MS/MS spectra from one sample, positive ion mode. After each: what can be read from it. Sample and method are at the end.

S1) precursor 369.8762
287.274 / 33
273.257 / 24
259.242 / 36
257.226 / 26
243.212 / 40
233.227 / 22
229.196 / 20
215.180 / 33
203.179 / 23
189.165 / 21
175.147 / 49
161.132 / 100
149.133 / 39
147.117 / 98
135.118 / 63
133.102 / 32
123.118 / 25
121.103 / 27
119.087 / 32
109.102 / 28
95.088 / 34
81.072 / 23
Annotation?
Fragments with one fitting formula: 161.132 C12H17+, 149.133 C11H17+, 147.117 C11H15+, 135.118 C10H15+, 133.102 C10H13+. Formula: undetermined. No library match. Observed at 10.4 min.

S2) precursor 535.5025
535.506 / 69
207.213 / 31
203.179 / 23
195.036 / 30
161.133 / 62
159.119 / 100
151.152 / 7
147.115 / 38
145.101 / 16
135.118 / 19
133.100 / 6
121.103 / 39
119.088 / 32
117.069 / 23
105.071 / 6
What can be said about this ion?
Fragments with one fitting formula: 161.133 C12H17+, 145.101 C11H13+, 135.118 C10H15+, 117.069 C9H9+. Formula: undetermined. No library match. Observed at 10.7 min.

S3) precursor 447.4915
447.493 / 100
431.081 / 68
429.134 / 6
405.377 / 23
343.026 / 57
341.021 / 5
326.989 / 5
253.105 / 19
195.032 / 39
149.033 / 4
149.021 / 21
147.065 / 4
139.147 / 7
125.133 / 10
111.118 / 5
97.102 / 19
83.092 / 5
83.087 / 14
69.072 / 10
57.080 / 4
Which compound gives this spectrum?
Fragments with one fitting formula: 125.133 C9H17+, 111.118 C8H15+. Formula: undetermined. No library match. Observed at 11.6 min.

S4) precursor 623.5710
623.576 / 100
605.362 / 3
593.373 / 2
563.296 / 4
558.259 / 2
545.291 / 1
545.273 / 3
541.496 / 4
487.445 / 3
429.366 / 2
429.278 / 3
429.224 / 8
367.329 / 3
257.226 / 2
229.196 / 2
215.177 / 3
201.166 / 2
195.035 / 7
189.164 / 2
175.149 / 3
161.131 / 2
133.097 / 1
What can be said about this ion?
Fragments with one fitting formula: 133.097 C5H13N2O2+. Formula: undetermined. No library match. Observed at 11.8 min.

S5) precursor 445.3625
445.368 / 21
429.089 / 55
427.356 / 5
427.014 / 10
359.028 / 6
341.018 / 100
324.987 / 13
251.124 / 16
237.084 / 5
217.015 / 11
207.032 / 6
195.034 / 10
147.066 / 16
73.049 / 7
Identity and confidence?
Likely siloxane background ion. (p = 0.95). Observed at 12.4 min.

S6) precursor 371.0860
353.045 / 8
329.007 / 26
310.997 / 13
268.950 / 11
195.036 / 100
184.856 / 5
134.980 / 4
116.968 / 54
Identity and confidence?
Formula: undetermined. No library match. Observed at 13.4 min.

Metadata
Organism or sample type: Homo sapiens
Sample: material: plasma; method: QTOF positive mode
Study: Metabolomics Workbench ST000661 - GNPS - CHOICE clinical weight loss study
